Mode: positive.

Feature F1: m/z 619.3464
BIG PEAKS: m/z 315.167 619.348 [precursor]
MID-SIZE PEAKS: m/z 180.101 [C10H14NO2+] 202.081 [C7H12N3O4+] 327.166 540.003
SMALL PEAKS: m/z 148.070 171.136 203.085 212.914 245.936 246.918 267.942 305.185 316.171 331.950 367.152 477.989
Assignment: Tentatively Stercobilinogen, CCC1C(=O)NC(Cc2[nH]c(Cc3[nH]c(CC4NC(=O)C(C)C4CC)c(C)c3CCC(=O)O)c(CCC(=O)O)c2C)C1C (C33H48N4O6, [M+Na]+). (p = 0.68). RT 4.8 min.
Possible structures for C33H48N4O6 [M+Na]+ (probability): 0.68 Stercobilinogen, CCC1C(=O)NC(Cc2[nH]c(Cc3[nH]c(CC4NC(=O)C(C)C4CC)c(C)c3CCC(=O)O)c(CCC(=O)O)c2C)C1C; 0.32 other

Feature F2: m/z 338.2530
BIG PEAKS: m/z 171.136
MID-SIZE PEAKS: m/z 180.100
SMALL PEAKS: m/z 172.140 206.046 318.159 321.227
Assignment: The ion is C16H36NO6+. This ion alone may not settle the call. RT 4.8 min.

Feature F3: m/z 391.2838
BIG PEAKS: m/z 355.261 [C24H35O2+] 373.272 [C24H37O3+] 389.243
MID-SIZE PEAKS: m/z 215.175 309.257 [C23H33+] 327.267 [C23H35O+] 328.265 337.249 356.265 374.273 391.285 [precursor]
SMALL PEAKS: m/z 119.082 131.082 159.114 187.152 201.164 [C15H21+] 259.170 [C17H23O2+] 388.235
Assignment: The ion is C24H39O4+. This scan alone may not settle the call. (p = 0.98). RT 4.8 min.
Possible structures for C24H38O4 [M+H]+ (probability): 0.05 3a,7k-chenodeoxy-cholic-acid, CC(CCC(=O)O)C1CCC2C3C(=O)CC4CC(O)CCC4(C)C3CCC12C; 0.04 12alpha-hydroxy-3-oxo-5beta-cholan-24-oate, CC(CCC(=O)O)C1CCC2C3CCC4CC(=O)CCC4(C)C3CC(O)C12C; 0.04 3beta-Hydroxy-11-oxo-5beta-cholan-24-oic Acid, CC(CCC(=O)O)C1CCC2C3CCC4CC(O)CCC4(C)C3C(=O)CC12C; 0.87 other

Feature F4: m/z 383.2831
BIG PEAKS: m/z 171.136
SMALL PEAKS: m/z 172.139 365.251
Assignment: Ranked ion formulas (unconfirmed): C20H39N4OS+ (72% of fragment height). Top candidate: [M+H]+ of C20H38N4OS. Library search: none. RT 4.8 min.

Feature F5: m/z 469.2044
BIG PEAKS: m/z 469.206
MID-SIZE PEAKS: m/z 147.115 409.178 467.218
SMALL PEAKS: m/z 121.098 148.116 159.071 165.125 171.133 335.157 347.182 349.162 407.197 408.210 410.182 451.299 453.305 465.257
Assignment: Tentative composition C21H34NaO10+. This scan alone may not settle the call. RT 4.9 min.

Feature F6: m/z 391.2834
BIG PEAKS: m/z 355.262 [C24H35O2+] 373.272 [C24H37O3+]
MID-SIZE PEAKS: m/z 327.265 374.278 389.244 391.285 [precursor]
SMALL PEAKS: m/z 95.083 145.097 159.114 161.131 199.147 [C15H19+] 201.161 215.174 309.258 [C23H33+] 328.270 337.251 [C24H33O+] 356.263 388.235
Assignment: The ion is C24H39O4+. This scan alone may not settle the call. (p = 0.98). RT 4.9 min.
Possible structures for C24H38O4 [M+H]+ (probability): 0.05 CC(CCC(=O)O)C1CCC2C3CC(=O)C4CC(O)CCC4(C)C3CCC12C; 0.04 12-Ketolithocholic acid, CC(CCC(=O)O)C1CCC2C3CCC4CC(O)CCC4(C)C3CC(=O)C12C; 0.04 3beta-Hydroxy-11-oxo-5beta-cholan-24-oic Acid, CC(CCC(=O)O)C1CCC2C3CCC4CC(O)CCC4(C)C3C(=O)CC12C; 0.04 1alpha-Hydroxy-3-oxo-5beta-cholan-24-oic Acid, CC(CCC(=O)O)C1CCC2C3CCC4CC(=O)CC(O)C4(C)C3CCC12C; 0.03 3a,7k-chenodeoxy-cholic-acid, CC(CCC(=O)O)C1CCC2C3C(=O)CC4CC(O)CCC4(C)C3CCC12C; 0.80 other

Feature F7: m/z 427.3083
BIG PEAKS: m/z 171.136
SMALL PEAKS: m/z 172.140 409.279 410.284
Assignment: Ranked ion formulas (unconfirmed): C25H39N4O2+ (52% of fragment height); C22H43N4O2S+ (60% of fragment height). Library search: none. RT 4.9 min.

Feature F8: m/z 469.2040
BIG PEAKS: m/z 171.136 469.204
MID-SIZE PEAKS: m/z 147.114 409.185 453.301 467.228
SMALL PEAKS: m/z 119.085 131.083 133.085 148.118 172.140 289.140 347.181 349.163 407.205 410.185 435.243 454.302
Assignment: Tentative composition C21H34NaO10+. This scan alone may not settle the call. RT 4.9 min.

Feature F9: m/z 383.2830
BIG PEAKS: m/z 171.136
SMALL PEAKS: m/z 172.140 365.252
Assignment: Ranked ion formulas (unconfirmed): C20H39N4OS+ (49% of fragment height). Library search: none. RT 4.9 min.

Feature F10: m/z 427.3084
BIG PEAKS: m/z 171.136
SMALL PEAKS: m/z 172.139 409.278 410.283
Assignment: Ranked ion formulas (unconfirmed): C25H39N4O2+ (53% of fragment height). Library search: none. RT 4.9 min.

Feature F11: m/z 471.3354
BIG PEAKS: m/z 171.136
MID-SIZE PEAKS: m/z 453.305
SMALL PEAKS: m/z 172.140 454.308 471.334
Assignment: Ranked ion formulas (unconfirmed): C27H43N4O3+ (71% of fragment height). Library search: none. RT 4.9 min.

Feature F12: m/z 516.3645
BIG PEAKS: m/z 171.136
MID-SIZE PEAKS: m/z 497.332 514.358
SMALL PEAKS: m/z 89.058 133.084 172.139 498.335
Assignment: Ranked ion formulas (unconfirmed): C26H50N3O7+ (53% of fragment height). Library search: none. RT 4.9 min.

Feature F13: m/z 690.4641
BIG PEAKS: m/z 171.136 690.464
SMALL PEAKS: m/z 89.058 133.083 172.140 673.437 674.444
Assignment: Tentative composition C32H68NO14+. This scan alone may not settle the call. Much of the strong signal is not assigned to this ion. RT 5.0 min.

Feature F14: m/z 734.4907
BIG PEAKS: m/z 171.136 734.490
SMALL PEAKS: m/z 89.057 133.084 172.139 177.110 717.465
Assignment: Tentative composition C34H72NO15+. This ion alone may not settle the call. Much of the strong signal is not assigned to this ion. RT 5.0 min.

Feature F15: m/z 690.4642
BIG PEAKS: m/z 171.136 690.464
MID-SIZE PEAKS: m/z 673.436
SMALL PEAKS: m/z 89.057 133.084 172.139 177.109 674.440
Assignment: Tentative composition C32H68NO14+. This scan alone may not settle the call. RT 5.0 min.

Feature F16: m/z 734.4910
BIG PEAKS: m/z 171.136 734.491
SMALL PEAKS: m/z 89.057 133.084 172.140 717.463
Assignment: Tentative composition C34H72NO15+. This ion alone may not settle the call. Much of the strong signal is not assigned to this ion. RT 5.0 min.

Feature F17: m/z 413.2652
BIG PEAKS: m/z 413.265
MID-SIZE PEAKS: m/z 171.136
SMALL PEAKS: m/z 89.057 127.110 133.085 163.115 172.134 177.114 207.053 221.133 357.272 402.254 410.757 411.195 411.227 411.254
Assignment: Tentative composition C24H38NaO4+. This scan alone may not settle the call. RT 5.0 min.

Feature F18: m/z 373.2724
BIG PEAKS: m/z 309.256 [C23H33+] 355.262 [C24H35O2+]
MID-SIZE PEAKS: m/z 119.082 145.098 201.160 215.177 310.259 337.255 356.272 [C24H36O2+•] 373.271 [precursor]
SMALL PEAKS: m/z 93.068 131.083 159.117 [C12H15+] 161.129 213.160 261.181 319.245 357.265
Assignment: The ion is C24H37O3+. This scan alone may not settle the call. (p = 0.98). RT 5.1 min.

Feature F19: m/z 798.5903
BIG PEAKS: m/z 373.273 [C24H37O3+] 391.284 [C24H39O4+] 413.265 [C26H37O4+]
MID-SIZE PEAKS: m/z 309.255 355.265 [C24H35O2+] 392.290 408.311 [C24H42NO4+]
SMALL PEAKS: m/z 163.145 215.179 227.175 310.260 337.252 [C24H33O+] 356.265 374.271 393.289 409.313 414.269 431.277
Assignment: Tentative composition C48H80NO8+. This ion alone may not settle the call. (p = 0.85). RT 5.1 min.

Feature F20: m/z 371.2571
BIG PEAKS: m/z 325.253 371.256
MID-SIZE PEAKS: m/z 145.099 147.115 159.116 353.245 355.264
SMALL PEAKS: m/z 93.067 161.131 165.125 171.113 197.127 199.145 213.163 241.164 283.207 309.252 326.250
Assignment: The ion is C24H35O3+. This scan alone may not settle the call. RT 5.1 min.

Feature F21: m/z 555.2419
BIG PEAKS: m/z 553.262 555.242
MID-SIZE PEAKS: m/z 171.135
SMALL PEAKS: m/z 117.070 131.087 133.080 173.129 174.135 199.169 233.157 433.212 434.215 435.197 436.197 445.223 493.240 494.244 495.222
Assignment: Tentative composition C25H40NaO12+. This ion alone may not settle the call. RT 5.1 min.

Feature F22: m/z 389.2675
BIG PEAKS: m/z 371.257 [C24H35O3+]
MID-SIZE PEAKS: m/z 325.251 [C23H33O+] 353.243 372.259 373.270
SMALL PEAKS: m/z 145.099 147.115 161.130 199.147 [C15H19+] 211.148 [C16H19+] 213.161 229.156 307.241 [C23H31+] 309.256 [C23H33+] 326.256 335.233 355.261 389.269 [precursor]
Assignment: The ion is C24H37O4+. Class: Steroids and steroid derivatives. (p = 1.00). RT 5.1 min.

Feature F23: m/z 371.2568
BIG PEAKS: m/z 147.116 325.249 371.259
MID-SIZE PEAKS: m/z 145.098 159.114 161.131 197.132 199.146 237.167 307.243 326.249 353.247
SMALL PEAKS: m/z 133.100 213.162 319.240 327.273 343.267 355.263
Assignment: The ion is C24H35O3+. This scan alone may not settle the call. RT 5.1 min.

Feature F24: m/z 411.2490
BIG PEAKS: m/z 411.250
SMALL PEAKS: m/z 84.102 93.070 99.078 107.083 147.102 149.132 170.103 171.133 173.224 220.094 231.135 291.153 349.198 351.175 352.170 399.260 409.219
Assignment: Tentative composition C24H36NaO4+. This scan alone may not settle the call. RT 5.1 min.

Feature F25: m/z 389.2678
BIG PEAKS: m/z 371.257 [C24H35O3+]
MID-SIZE PEAKS: m/z 325.251 [C23H33O+] 353.244 372.261
SMALL PEAKS: m/z 133.099 145.098 147.115 161.130 199.147 [C15H19+] 211.144 307.238 309.254 326.256 335.237 [C24H31O+] 354.244 355.259 373.268 389.266 [precursor]
Assignment: The ion is C24H37O4+. This scan alone may not settle the call. (p = 0.97). RT 5.1 min.

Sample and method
Organism or sample type: Homo sapiens
Mass spectrometer: maXis
Study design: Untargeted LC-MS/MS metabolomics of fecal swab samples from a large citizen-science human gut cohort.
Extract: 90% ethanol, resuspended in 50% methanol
Clinical group: unhealthy (not otherwise specified)
Material: feces
Dataset: AmericanGut3K dataset
